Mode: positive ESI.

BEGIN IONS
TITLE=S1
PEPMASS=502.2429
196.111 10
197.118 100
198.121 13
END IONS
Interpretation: Ion formula probably C27H36NO8+. A better scan would help confirm this. RT = 4.1 min.
Peak assignments: 196.111 C14H14N+; 197.118 C11H17O3+

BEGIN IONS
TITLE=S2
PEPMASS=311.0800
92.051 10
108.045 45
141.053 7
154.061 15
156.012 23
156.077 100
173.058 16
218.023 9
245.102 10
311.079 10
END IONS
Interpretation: Likely Sulfadimethoxine, COc1cc(NS(=O)(=O)c2ccc(N)cc2)nc(OC)n1 (C12H14N4O4S, [M+H]+). Class: Benzene and substituted derivatives. RT = 3.8 min.
Possible structures for C12H14N4O4S [M+H]+ (probability): 0.78 Sulfadimethoxine, COc1cc(NS(=O)(=O)c2ccc(N)cc2)nc(OC)n1; 0.09 sulphamoprine, COc1cc(OC)nc(NS(=O)(=O)c2ccc(N)cc2)n1; 0.05 Sulfadoxine, COc1ncnc(NS(=O)(=O)c2ccc(N)cc2)c1OC; 0.08 not listed
Peak assignments: 92.051 C6H6N+ from *c1ccc(N)cc1; 108.045 C6H6NO+; 154.061 C6H8N3O2+ from *Nc1cc(OC)nc(OC)n1; 156.012 C6H6NO2S+ from *S(=O)(=O)c1ccc(N)cc1; 156.077 C6H10N3O2+ from *Nc1cc(OC)nc(OC)n1; 218.023 C6H8N3O4S+ from *S(=O)(=O)Nc1cc(OC)nc(OC)n1; 245.102 C12H13N4O2+ loss of H2O2S; 311.079 C12H15N4O4S+ precursor

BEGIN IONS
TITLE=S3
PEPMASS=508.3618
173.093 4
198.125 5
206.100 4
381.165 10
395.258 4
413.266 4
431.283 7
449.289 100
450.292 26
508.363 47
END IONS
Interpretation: Ion formula probably C29H50NO6+. A better scan would help confirm this. RT = 4.0 min.
Peak assignments: 449.289 C26H41O6+ loss of C3H9N; 508.363 C29H50NO6+ precursor

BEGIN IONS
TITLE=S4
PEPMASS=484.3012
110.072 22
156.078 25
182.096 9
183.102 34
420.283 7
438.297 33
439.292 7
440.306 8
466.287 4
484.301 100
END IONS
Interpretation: Losses from the precursor: CH2O2 to 438.297, CH2O2 + H2O to 420.283. Formula candidates: C24H42N3O7+ (score 0.58, explains 90%). If right, neutral C24H41N3O7, [M+H]+. Assuming C24H42N3O7+: peaks explained: 466.287 C24H40N3O6+, 440.306 C23H42N3O5+, 438.297 C23H40N3O5+, 420.283 C23H38N3O4+, 183.102 C10H15O3+, 182.096 C13H12N+, 110.072 C5H8N3+. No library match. RT = 3.8 min

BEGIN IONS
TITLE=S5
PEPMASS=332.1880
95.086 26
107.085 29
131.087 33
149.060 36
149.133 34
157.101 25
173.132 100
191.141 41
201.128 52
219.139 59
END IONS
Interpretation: Ion formula probably C16H30NO4S+. A better scan would help confirm this. RT = 4.1 min.
Peak assignments: 95.086 C7H11+; 107.085 C8H11+; 131.087 C10H11+; 149.060 C9H9O2+; 149.133 C11H17+; 157.101 C12H13+; 173.132 C13H17+; 191.141 C13H19O+; 201.128 C14H17O+

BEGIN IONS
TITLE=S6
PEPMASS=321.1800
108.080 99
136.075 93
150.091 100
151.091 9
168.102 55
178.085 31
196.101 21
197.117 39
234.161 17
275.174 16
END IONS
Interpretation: Ion C17H25N2O4+, likely [M+H]+ of C17H24N2O4; structure open. RT = 4.0 min.
Peak assignments: 108.080 C7H10N+; 136.075 C8H10NO+; 150.091 C9H12NO+; 168.102 C9H14NO2+; 178.085 C10H12NO2+; 197.117 C11H17O3+; 275.174 C16H23N2O2+ loss of CH2O2

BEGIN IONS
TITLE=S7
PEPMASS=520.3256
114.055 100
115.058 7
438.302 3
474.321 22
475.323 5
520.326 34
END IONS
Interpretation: Losses from the precursor: CH2O2 to 474.321. Fragments with one fitting formula: 114.055 C5H8NO2+. Formula: undetermined. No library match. RT = 4.0 min

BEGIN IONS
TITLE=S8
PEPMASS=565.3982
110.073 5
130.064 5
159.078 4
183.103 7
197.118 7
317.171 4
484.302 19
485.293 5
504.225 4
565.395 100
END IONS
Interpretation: The ion is C30H53N4O6+. Class: Steroids and steroid derivatives. A better scan would help confirm this. RT = 4.0 min.
Peak assignments: 130.064 C9H8N+; 183.103 C10H15O3+; 197.118 C11H17O3+; 565.395 C30H53N4O6+ precursor

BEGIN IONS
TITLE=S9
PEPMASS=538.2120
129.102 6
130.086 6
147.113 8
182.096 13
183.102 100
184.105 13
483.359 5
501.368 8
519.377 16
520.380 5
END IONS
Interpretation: Ion formula probably C22H36NO14+. A better scan would help confirm this. RT = 3.9 min.
Peak assignments: 182.096 C13H12N+; 183.102 C10H15O3+

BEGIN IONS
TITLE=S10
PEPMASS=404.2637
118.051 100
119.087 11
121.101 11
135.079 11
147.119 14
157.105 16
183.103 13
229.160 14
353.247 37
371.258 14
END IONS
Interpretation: Ion formula probably C20H38NO7+. The call may need more than this one scan. RT = 4.2 min.
Possible structures for C20H37NO7 [M+H]+ (probability): 0.12 O=C(O)CCCCCCCC(O)C(O)CCCCCCCC(=O)NCC(=O)O (in silico); 0.88 not listed
Peak assignments: 118.051 C4H8NO3+; 121.101 C9H13+; 135.079 C9H11O+

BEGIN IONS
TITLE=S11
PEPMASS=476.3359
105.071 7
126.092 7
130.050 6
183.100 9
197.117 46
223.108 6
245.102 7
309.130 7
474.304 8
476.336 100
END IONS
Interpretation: Fragments with one fitting formula: 130.050 C5H8NO3+. Formula: undetermined. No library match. RT = 4.0 min

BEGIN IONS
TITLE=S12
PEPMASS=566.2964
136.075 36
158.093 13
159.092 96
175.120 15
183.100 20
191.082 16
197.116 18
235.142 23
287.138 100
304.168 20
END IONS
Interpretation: Ion C30H40N5O6+, likely [M+H]+ of C30H39N5O6; structure open. Class: Polypeptides. A better scan would help confirm this. RT = 4.0 min.
Possible structures for C30H39N5O6 [M+H]+ (probability): 0.15 CC(C)C(N)C(=O)NC(Cc1ccc(O)cc1)C(=O)NC(Cc1c[nH]c2ccccc12)C(=O)NC(C(=O)O)C(C)C (in silico); 0.85 not listed
Peak assignments: 136.075 C8H10NO+; 158.093 C6H12N3O2+; 159.092 C10H11N2+; 183.100 C10H15O3+; 191.082 C10H11N2O2+; 197.116 C11H17O3+; 235.142 C13H19N2O2+; 287.138 C16H19N2O3+

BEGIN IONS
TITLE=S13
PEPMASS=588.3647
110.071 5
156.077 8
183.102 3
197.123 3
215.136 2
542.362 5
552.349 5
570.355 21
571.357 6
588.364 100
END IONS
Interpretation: Ion formula probably C32H50N3O7+. Class: Steroids and steroid derivatives. RT = 4.0 min.
Possible structures for C32H49N3O7 [M+H]+ (probability): 0.11 CC(=CC(O)C(CN=C(N)N)C(C)C1CC(O)C2(C)C3=C(C(=O)CC12C)C1(C)CCC(=O)C(C)(C)C1CC3O)C(=O)O; 0.89 not listed
Peak assignments: 110.071 C5H8N3+; 156.077 C6H10N3O2+; 183.102 C10H15O3+; 542.362 C31H48N3O5+ loss of CH2O2; 570.355 C32H48N3O6+ loss of H2O; 588.364 C32H50N3O7+ precursor

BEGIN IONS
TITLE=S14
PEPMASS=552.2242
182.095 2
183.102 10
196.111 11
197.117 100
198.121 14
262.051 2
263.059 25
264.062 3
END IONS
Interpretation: Ion formula probably C23H38NO14+. A better scan would help confirm this. RT = 4.1 min.
Peak assignments: 183.102 C10H15O3+; 196.111 C14H14N+; 197.117 C11H17O3+; 263.059 C6H15O11+

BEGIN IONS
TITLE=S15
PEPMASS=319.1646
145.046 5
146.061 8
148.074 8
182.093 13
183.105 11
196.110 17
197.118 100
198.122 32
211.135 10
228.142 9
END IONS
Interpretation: Ion C17H23N2O4+, likely [M+H]+ of C17H22N2O4; structure open. A better scan would help confirm this. RT = 3.8 min.
Peak assignments: 146.061 C9H8NO+; 148.074 C9H10NO+; 197.118 C11H17O3+

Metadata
Organism: Mus musculus
Mass spectrometer: impact
Extract: methanol-water (1:1)
Method: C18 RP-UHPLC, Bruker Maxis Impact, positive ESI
Health: healthy
Material: caecum tissue
Data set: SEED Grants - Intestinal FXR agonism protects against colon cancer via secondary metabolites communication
